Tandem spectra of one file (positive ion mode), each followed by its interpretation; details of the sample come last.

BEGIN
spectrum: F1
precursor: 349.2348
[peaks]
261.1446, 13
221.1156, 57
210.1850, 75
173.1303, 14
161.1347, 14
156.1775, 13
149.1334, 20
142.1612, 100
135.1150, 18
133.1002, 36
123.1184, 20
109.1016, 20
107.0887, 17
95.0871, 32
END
Ion formula probably C19H34NaO4+. This scan alone may not settle the call. Much of the strong signal is not assigned to this ion. RT 419 s.

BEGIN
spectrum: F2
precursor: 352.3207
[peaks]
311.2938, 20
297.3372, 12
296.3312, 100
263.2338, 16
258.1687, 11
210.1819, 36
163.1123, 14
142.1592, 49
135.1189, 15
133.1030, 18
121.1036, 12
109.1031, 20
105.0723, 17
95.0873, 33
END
Ion formula C22H42NO2+; adduct and structure open. This scan alone may not settle the call. RT 422 s.

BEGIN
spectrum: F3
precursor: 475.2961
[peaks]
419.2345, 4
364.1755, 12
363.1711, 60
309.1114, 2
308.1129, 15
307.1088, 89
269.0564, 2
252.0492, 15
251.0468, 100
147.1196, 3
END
C28H44O4P+; most likely C28H43O4P as [M+H]+. No structure assigned. Likely class: Organic phosphoric acids and derivatives. RT 422 s.
Peak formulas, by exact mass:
- 251.0468: C12H12O4P+
- 307.1088: C16H20O4P+
- 363.1711: C20H28O4P+
Chance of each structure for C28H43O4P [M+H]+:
- 0.30 bis(2,4-ditert-butylphenyl) hydrogen phosphate, CC(C)(C)c1ccc(OP(=O)(O)Oc2ccc(C(C)(C)C)cc2C(C)(C)C)c(C(C)(C)C)c1
- 0.07 bis(2,6-ditert-butylphenyl) hydrogen phosphate, CC(C)(C)c1cccc(C(C)(C)C)c1OP(=O)(O)Oc1c(C(C)(C)C)cccc1C(C)(C)C
- 0.04 CC(C)(C)CC(C)(C)c1ccc(OP(=O)(O)Oc2ccc(C(C)(C)CC(C)(C)C)cc2)cc1
- 0.03 bis(3,5-ditert-butylphenyl) hydrogen phosphate, CC(C)(C)c1cc(OP(=O)(O)Oc2cc(C(C)(C)C)cc(C(C)(C)C)c2)cc(C(C)(C)C)c1
- 0.56 something else

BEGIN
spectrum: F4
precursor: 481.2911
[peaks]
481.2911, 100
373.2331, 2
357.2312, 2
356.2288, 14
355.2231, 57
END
C28H42NaO5+; most likely C28H42O5 as [M+Na]+. No structure assigned. RT 437 s.
Peak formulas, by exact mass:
- 355.2231: C21H32NaO3+
- 481.2911: precursor
Chance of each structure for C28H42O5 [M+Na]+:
- 0.30 Chaxine B, CC(C)C(C)C=CC(C)C1CCC2C(=CC(=O)OC3(C)CCC(O)CC3=O)C(=O)CCC21C
- 0.03 CC(C)C(C)C=CC(C)C1CCC2C(=CC(=O)OC3CCC(C)(O)C(=O)C3)C(=O)CCC21C
- 0.67 something else

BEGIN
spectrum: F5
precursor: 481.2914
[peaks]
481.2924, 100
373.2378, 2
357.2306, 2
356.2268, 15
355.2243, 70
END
C28H42NaO5+; most likely C28H42O5 as [M+Na]+. No structure assigned. RT 439 s.
Peak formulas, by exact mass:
- 355.2243: C21H32NaO3+
- 481.2924: precursor
Chance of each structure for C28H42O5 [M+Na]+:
- 0.30 Chaxine B, CC(C)C(C)C=CC(C)C1CCC2C(=CC(=O)OC3(C)CCC(O)CC3=O)C(=O)CCC21C
- 0.03 CC(C)C(C)C=CC(C)C1CCC2C(=CC(=O)OC3CCC(C)(O)C(=O)C3)C(=O)CCC21C
- 0.67 something else

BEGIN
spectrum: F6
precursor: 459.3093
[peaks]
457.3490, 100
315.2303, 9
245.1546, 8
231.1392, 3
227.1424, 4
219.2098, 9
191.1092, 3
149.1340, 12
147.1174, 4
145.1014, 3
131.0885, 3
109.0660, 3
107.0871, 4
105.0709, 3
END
Ion formula C28H43O5+; adduct and structure open. This scan alone may not settle the call. Much of the strong signal is not assigned to this ion. RT 440 s.

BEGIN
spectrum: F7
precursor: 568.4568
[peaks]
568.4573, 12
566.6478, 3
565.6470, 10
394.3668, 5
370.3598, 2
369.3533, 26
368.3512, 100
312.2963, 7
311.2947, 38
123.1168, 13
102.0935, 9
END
C33H62NO6+; most likely C33H61NO6 as [M+H]+. No structure assigned. RT 441 s.
Peak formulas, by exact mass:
- 123.1168: C9H15+
- 311.2947: C20H39O2+
- 368.3512: C23H46NO2+
- 394.3668: C25H48NO2+
- 568.4573: precursor
Chance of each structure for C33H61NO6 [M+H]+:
- 0.22 CCCCCCCCCCCCCCCCCC(=O)OCCN1C(C)(C)CC(OC(=O)CCC(=O)O)CC1(C)C (in silico)
- 0.78 something else

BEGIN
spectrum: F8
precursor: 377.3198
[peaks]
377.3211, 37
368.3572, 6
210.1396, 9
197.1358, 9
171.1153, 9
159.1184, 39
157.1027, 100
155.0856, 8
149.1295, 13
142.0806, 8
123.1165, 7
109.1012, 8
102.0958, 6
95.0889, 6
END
Ion formula probably C28H41+. This scan alone may not settle the call. RT 451 s.

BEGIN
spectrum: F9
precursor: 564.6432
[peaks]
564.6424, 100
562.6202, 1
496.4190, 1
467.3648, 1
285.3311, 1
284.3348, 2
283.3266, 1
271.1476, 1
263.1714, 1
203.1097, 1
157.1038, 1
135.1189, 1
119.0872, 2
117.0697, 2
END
Ion formula probably C39H82N+. RT 451 s.

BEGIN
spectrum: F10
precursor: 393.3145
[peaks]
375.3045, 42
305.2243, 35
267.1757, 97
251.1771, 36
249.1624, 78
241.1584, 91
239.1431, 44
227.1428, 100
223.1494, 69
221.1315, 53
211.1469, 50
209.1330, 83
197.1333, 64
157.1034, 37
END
Ion formula probably C28H41O+. RT 455 s.
Peak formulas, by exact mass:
- 197.1333: C15H17+
- 209.1330: C16H17+
- 223.1494: C17H19+
- 227.1428: C16H19O+
- 239.1431: C17H19O+
- 241.1584: C17H21O+
- 267.1757: C19H23O+
- 375.3045: C28H39+

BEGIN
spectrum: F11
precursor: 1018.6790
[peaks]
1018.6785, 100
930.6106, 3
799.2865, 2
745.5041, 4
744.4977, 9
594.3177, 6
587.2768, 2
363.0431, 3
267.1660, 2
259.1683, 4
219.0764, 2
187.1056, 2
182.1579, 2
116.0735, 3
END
Likely Surfactin C, CC(C)CCCCCCCCCC1CC(O)=NC(CCC(=O)O)C(O)=NC(CC(C)C)C(O)=NC(CC(C)C)C(O)=NC(C(C)C)C(O)=NC(CC(=O)O)C(O)=NC(CC(C)C)C(O)=NC(CC(C)C)C(=O)O1 or a close isomer (C53H93N7O13, [M+H-H2O]+). This scan alone may not settle the call. RT 457 s.
Peak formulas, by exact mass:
- 219.0764: C11H11N2O3+
- 267.1660: C9H23N4O5+
- 587.2768: C31H41NO10+•
- 594.3177: C28H44N5O9+
- 744.4977: C38H70N3O11+
- 1018.6785: precursor
Chance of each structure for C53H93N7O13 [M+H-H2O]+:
- 0.27 Surfactin C, CC(C)CCCCCCCCCC1CC(O)=NC(CCC(=O)O)C(O)=NC(CC(C)C)C(O)=NC(CC(C)C)C(O)=NC(C(C)C)C(O)=NC(CC(=O)O)C(O)=NC(CC(C)C)C(O)=NC(CC(C)C)C(=O)O1
- 0.73 something else

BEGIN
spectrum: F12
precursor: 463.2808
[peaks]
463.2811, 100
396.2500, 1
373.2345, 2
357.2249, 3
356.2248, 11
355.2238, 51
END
C28H40NaO4+; most likely C28H40O4 as [M+Na]+. No structure assigned. RT 464 s.
Peak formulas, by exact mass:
- 355.2238: C21H32NaO3+
- 463.2811: precursor
Chance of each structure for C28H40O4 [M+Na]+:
- 0.48 Jiangxienone, CC(C)C(C)C=CC(C)C1CCC2C(=CC(=O)OC3(C)CCC=CC3=O)C(=O)CCC21C
- 0.52 something else

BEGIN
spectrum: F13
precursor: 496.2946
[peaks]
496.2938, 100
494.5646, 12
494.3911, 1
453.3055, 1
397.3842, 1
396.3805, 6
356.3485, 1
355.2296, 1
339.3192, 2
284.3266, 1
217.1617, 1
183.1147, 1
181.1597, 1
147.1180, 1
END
Ion formula probably C28H44NNaO3P+. This ion alone may not settle the call. RT 470 s.

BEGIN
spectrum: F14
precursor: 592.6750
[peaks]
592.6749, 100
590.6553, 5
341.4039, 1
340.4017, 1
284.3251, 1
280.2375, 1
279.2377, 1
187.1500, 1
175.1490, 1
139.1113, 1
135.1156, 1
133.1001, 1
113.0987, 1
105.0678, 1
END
Ion formula probably C41H86N+. This scan alone may not settle the call. RT 471 s.

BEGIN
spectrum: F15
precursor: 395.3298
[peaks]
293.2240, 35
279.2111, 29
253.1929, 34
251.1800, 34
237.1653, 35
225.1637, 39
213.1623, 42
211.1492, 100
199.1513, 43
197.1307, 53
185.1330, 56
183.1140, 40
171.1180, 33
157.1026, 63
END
Ion formula C28H43O+; adduct and structure open. RT 472 s.

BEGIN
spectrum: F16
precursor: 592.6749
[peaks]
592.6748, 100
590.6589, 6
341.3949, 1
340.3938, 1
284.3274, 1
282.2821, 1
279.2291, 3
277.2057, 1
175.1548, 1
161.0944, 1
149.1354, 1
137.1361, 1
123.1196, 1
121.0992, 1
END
Ion formula probably C41H86N+. RT 473 s.

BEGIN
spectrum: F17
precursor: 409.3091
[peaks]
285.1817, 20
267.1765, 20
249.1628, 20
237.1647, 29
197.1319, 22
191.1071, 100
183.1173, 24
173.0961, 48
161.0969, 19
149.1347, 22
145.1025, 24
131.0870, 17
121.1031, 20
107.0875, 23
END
Ion formula probably C28H41O2+. This scan alone may not settle the call. RT 478 s.
Peak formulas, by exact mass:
- 161.0969: C11H13O+
- 173.0961: C12H13O+
- 183.1173: C14H15+
- 191.1071: C12H15O2+
- 197.1319: C15H17+
- 237.1647: C18H21+

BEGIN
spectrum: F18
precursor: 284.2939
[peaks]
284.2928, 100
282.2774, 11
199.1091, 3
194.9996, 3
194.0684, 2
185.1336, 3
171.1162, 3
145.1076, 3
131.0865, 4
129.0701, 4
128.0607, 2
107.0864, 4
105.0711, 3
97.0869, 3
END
Not annotated. RT 487 s.

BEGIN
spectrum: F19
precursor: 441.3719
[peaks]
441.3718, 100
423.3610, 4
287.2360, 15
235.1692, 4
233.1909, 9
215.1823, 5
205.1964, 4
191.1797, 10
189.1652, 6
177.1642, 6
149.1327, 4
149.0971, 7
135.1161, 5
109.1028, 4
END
[M+H]+ of C30H48O2, probably 11-oxo-alpha-amyrin, CC1CCC2(C)CCC3(C)C(=CC(=O)C4C5(C)CCC(O)C(C)(C)C5CCC43C)C2C1C. Likely class: Prenol lipids. RT 489 s.
Peak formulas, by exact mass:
- 135.1161: C10H15+
- 149.0971: C10H13O+
- 149.1327: C11H17+
- 177.1642: C13H21+
- 189.1652: C14H21+
- 191.1797: C14H23+
- 205.1964: C15H25+
- 233.1909: C16H25O+
- 235.1692: C15H23O2+
- 287.2360: C20H31O+
- 423.3610: C30H47O+
- 441.3718: precursor
Chance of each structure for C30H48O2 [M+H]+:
- 0.72 11-oxo-alpha-amyrin, CC1CCC2(C)CCC3(C)C(=CC(=O)C4C5(C)CCC(O)C(C)(C)C5CCC43C)C2C1C
- 0.16 11-oxo-beta-amyrin, CC1(C)CCC2(C)CCC3(C)C(=CC(=O)C4C5(C)CCC(O)C(C)(C)C5CCC43C)C2C1
- 0.12 something else

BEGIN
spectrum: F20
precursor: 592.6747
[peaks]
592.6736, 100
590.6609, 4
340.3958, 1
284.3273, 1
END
Ion formula C41H86N+; adduct and structure open. RT 492 s.

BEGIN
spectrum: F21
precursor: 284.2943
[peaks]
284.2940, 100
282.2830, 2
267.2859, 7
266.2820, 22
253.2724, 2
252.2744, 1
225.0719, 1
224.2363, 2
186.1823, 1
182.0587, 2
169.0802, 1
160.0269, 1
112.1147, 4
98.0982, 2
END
Ion formula C18H38NO+; adduct and structure open. This scan alone may not settle the call. RT 509 s.

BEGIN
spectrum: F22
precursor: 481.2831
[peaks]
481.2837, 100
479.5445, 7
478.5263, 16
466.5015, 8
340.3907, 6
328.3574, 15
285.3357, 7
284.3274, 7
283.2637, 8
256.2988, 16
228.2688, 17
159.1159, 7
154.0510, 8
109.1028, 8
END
Ion formula C28H43NaO3P+; adduct and structure open. This ion alone may not settle the call. RT 512 s.

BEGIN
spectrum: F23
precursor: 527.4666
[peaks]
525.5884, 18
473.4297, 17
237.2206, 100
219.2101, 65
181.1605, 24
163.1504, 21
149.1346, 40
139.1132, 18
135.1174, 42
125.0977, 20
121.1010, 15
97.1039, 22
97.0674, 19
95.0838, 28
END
Low-mass fragments fit 135.1174 C10H15+, 121.1010 C9H13+. Candidate ion formulas, none certain: C32H63O5+ (37% of fragment height). RT 523 s.

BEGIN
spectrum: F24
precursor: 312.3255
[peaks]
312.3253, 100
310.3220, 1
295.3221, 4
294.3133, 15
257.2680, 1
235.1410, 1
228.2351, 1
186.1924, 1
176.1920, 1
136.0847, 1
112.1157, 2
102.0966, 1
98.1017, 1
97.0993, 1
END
Ion formula C20H42NO+; adduct and structure open. This scan alone may not settle the call. RT 534 s.

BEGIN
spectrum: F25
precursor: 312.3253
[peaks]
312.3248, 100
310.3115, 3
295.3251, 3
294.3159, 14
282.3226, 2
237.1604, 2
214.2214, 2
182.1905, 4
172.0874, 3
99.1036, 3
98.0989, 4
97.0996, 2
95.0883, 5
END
C20H42NO+; most likely C20H41NO as [M+H]+. No structure assigned. RT 535 s.
Peak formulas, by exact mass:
- 182.1905: C12H24N+
- 294.3159: C20H40N+
- 312.3248: precursor

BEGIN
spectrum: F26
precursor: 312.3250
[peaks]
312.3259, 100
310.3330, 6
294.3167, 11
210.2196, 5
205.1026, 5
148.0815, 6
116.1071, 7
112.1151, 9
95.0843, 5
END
Ion formula C20H42NO+; adduct and structure open. RT 537 s.

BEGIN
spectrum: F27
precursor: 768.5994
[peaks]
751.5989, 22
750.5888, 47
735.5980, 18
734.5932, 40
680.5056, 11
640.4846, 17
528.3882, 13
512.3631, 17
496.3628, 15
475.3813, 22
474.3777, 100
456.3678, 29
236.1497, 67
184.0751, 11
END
Neutral losses: H2O to 750.5888. RT 542 s.

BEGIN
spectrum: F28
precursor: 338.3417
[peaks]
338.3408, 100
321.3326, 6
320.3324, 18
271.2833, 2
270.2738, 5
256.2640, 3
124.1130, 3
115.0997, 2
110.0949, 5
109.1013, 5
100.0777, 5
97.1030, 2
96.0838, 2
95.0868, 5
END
Ion formula probably C22H44NO+. This scan alone may not settle the call. RT 542 s.
Peak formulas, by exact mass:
- 109.1013: C8H13+
- 124.1130: C8H14N+
- 256.2640: C16H34NO+
- 320.3324: C22H42N+
- 338.3408: precursor

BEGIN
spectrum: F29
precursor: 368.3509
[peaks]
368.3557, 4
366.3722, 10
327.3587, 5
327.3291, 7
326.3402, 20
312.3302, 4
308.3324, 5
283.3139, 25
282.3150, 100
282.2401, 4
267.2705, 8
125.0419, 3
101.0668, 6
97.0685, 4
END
Ion formula probably C23H46NO2+. This scan alone may not settle the call. RT 544 s.
Peak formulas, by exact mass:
- 282.3150: C19H40N+
- 308.3324: C21H42N+
- 368.3557: precursor

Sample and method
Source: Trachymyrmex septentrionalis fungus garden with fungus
Acquired on: maXis
Method: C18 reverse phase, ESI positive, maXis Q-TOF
Extract: dichloromethane-methanol 2:1
Strain: JKS1884
Material: fungus garden
Title: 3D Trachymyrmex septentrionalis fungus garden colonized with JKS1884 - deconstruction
